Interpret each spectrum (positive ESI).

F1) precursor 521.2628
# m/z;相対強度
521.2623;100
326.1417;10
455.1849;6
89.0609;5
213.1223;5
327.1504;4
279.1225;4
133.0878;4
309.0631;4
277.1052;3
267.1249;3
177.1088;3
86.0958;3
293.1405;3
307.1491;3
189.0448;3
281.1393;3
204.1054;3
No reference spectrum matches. No formula scored well. Fragments with one fitting formula: 89.0609 C4H9O2+, 86.0958 C5H12N+. It comes off at 3.6 min.

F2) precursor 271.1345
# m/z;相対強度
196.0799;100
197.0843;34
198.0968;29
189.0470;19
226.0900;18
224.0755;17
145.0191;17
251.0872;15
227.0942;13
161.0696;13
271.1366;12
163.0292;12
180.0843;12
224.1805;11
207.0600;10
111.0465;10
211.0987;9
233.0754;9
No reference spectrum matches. No formula scored well. It comes off at 3.7 min.

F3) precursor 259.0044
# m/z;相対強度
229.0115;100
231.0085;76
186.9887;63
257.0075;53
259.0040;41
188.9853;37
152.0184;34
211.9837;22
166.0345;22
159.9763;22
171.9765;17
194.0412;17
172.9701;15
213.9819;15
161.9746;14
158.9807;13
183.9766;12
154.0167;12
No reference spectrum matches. No formula scored well. Neutral losses: CO to 231.0085, CH3NO to 213.9819. It comes off at 3.9 min.

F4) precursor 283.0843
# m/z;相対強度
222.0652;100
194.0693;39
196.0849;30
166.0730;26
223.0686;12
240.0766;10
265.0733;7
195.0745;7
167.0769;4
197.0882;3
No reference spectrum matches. No formula scored well. It comes off at 4.2 min.

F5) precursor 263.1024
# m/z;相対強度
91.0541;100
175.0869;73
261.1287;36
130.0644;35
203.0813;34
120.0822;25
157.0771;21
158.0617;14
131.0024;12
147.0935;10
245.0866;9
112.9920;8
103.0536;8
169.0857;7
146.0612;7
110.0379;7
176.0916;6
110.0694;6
Fragments: 175.0869 C10H11N2O+, 130.0644 C9H8N+, 91.0541 C7H7+. Tentatively O=C(O)CC1NC(=O)C(Cc2ccccc2)NC1=O or a related isomer (C13H14N2O4, [M+H]+). It comes off at 1.7 min.
Chance of each structure for C13H14N2O4 [M+H]+: O=C(O)CC1NC(=O)C(Cc2ccccc2)NC1=O 0.69; 6-amino-3-benzyl-1,4-oxazocane-2,5,8-trione, NC1CC(=O)OC(=O)C(Cc2ccccc2)NC1=O 0.04; none of these 0.27

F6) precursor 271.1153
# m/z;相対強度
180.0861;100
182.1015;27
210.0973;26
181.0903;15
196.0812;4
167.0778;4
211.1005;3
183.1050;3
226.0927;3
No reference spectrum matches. No formula scored well. It comes off at 3.8 min.

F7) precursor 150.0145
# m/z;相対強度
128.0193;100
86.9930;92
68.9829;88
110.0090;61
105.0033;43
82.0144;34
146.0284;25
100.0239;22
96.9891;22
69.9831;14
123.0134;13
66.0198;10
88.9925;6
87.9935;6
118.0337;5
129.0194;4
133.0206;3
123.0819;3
Likely magnesium adduct ion: MgC4H7O3Na+. It comes off at 0.2 min.

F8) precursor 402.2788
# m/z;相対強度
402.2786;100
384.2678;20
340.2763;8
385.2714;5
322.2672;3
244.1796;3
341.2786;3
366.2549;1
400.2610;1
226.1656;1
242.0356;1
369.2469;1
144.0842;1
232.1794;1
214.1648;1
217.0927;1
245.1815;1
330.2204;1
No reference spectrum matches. Tentative formulas, best first: C20H40N3O3S+ 0.17. Neutral losses: H2O to 384.2678. It comes off at 4.0 min.

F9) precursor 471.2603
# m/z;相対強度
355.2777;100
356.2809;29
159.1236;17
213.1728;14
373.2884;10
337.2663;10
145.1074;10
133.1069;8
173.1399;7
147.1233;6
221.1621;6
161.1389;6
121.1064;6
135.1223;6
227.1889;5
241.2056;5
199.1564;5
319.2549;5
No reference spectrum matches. No formula scored well. Fragments with one fitting formula: 161.1389 C6H17N4O+, 159.1236 C6H15N4O+, 147.1233 C5H15N4O+. It comes off at 4.1 min.

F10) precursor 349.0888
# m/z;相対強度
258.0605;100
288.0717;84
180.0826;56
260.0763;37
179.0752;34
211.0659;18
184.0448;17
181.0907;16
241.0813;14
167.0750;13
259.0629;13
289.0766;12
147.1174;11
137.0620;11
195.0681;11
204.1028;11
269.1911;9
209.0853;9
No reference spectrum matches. No formula scored well. Fragments with one fitting formula: 147.1174 C11H15+. It comes off at 3.6 min.

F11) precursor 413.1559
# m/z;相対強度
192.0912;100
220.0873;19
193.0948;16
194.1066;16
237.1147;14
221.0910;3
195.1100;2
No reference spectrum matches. Tentative formulas, best first: C18H25N2O9+ 0.29. It comes off at 4.3 min.

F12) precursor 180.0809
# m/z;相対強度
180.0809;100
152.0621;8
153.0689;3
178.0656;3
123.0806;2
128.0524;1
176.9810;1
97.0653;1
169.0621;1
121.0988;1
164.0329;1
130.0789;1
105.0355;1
Ion formula C13H10N+; adduct and structure open. It comes off at 3.2 min.

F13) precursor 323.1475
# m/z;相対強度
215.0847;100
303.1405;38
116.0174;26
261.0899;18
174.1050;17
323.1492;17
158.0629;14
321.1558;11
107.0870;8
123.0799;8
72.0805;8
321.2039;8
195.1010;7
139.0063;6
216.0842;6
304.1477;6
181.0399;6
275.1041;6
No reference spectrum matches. No formula scored well. Neutral losses: HF to 303.1405. Fragments with one fitting formula: 107.0870 C8H11+, 72.0805 C4H10N+. It comes off at 1.5 min.

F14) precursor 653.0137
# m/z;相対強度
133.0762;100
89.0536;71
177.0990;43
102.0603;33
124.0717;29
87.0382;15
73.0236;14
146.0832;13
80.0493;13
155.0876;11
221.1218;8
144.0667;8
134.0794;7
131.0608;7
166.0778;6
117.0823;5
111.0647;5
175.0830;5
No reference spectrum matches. No formula scored well. Fragments with one fitting formula: 133.0762 C8H9N2+, 80.0493 C5H6N+. It comes off at 5.0 min.

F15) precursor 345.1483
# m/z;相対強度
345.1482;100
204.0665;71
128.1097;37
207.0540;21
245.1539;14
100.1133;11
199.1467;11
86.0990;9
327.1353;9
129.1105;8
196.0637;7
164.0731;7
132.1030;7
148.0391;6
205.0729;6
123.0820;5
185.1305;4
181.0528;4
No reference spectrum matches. No formula scored well. Fragments with one fitting formula: 132.1030 C6H14NO2+, 123.0820 C8H11O+, 100.1133 C6H14N+. It comes off at 3.7 min.

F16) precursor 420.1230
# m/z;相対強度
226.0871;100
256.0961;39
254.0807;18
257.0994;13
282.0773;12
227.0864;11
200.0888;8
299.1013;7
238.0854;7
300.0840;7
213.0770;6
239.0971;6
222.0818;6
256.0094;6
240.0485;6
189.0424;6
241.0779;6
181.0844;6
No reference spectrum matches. Tentative formulas, best first: C19H22N3O6S+ 0.45. It comes off at 2.7 min.

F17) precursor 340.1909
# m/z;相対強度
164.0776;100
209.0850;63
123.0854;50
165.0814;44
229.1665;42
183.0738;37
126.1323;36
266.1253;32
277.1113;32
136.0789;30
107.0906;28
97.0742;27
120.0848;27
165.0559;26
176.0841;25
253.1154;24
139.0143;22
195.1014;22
Best ion formula, uncertain: C21H26NO3+. Much of the strong signal is not assigned to this ion. It comes off at 4.0 min.

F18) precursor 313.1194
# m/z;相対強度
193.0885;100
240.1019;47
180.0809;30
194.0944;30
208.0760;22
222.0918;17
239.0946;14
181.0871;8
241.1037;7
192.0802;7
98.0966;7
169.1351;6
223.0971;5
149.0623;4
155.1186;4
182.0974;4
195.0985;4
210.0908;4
Main product ions: 240.1019 C15H14NO2+, 208.0760 C14H10NO+, 180.0809 C13H10N+. Ion C17H17N2O4+, likely [M+H]+ of C17H16N2O4; structure open. It comes off at 3.4 min.
Chance of each structure for C17H16N2O4 [M+H]+: O=C(O)C1Cc2c([nH]c3ccccc23)C(c2ccc(CO)o2)N1 (in silico) 0.17; NC(=O)C1C2C3COC(O3)C(=O)C2C2c3ccccc3C=CN12 0.04; none of these 0.79

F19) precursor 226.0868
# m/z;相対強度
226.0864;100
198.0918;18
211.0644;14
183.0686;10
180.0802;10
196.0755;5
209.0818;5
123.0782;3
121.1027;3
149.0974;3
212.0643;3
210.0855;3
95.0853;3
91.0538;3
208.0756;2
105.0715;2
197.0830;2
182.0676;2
Ion C14H12NO2+, likely [M+H]+ of C14H11NO2; structure open. It comes off at 3.4 min.
Chance of each structure for C14H11NO2 [M+H]+: Cn1c2ccccc2c(=O)c2c(O)cccc21 0.32; 10-hydroxy-5-methylphenanthridin-6-one, Cn1c(=O)c2cccc(O)c2c2ccccc21 0.07; 2-(8-hydroxy-9H-carbazol-1-yl)acetaldehyde, O=CCc1cccc2c1[nH]c1c(O)cccc12 0.04; none of these 0.57

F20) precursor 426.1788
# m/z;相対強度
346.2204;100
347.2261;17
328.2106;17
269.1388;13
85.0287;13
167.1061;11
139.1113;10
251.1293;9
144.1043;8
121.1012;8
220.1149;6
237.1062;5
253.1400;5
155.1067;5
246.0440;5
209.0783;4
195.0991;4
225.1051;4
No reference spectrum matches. No formula scored well. Neutral losses: SO3 to 346.2204. Fragments with one fitting formula: 121.1012 C9H13+, 85.0287 C4H5O2+. It comes off at 0.8 min.

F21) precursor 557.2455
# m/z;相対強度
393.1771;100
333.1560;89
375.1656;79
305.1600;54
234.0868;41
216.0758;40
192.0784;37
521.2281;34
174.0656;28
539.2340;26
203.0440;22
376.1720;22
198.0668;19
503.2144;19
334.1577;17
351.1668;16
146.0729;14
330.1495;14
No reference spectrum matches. Tentative formulas, best first: C24H37N4O11+ 0.17. Neutral losses: H2O to 539.2340, 3 H2O to 503.2144. It comes off at 1.0 min.

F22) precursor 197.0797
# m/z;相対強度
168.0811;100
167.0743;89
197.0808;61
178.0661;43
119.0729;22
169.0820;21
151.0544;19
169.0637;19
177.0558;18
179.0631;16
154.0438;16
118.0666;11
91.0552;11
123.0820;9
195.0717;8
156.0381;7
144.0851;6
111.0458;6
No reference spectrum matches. No formula scored well. Fragments with one fitting formula: 118.0666 C8H8N+. It comes off at 3.4 min.

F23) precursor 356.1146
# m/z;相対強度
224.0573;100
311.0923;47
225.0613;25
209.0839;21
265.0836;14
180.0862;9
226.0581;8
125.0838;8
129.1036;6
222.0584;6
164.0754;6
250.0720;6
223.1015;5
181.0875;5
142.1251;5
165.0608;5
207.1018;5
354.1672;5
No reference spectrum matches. No formula scored well. Neutral losses: CH3NO to 311.0923. Fragments with one fitting formula: 129.1036 C6H13N2O+. It comes off at 3.8 min.

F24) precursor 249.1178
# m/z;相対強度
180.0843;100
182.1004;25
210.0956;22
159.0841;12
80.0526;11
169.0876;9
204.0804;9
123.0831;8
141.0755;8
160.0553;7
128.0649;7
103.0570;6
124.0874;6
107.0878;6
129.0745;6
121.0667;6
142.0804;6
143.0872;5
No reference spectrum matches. Tentative formulas, best first: C12H17N4S+ 0.18. It comes off at 3.8 min.

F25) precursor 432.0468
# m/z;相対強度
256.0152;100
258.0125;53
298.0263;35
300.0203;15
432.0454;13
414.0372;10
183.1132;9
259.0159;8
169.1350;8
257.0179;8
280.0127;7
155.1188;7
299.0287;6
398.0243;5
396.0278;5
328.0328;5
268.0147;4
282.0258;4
Tentatively Nc1nnc(-c2cccc(Cl)c2Cl)c(NC2OC(C(=O)O)C(O)C(O)C2O)n1 (C15H15Cl2N5O6, [M+H]+). Class: Benzene and substituted derivatives. It comes off at 2.7 min.
Chance of each structure for C15H15Cl2N5O6 [M+H]+: Nc1nnc(-c2cccc(Cl)c2Cl)c(NC2OC(C(=O)O)C(O)C(O)C2O)n1 0.67; Nc1nc(NC2OC(C(=O)O)C(O)C(O)C2O)nnc1-c1cccc(Cl)c1Cl 0.06; none of these 0.27

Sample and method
Sample origin: Homo sapiens
Acquired on: maXis
Extract: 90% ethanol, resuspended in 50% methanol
Material: feces (swab extract)
Method: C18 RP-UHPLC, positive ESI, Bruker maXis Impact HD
Study: feeding study
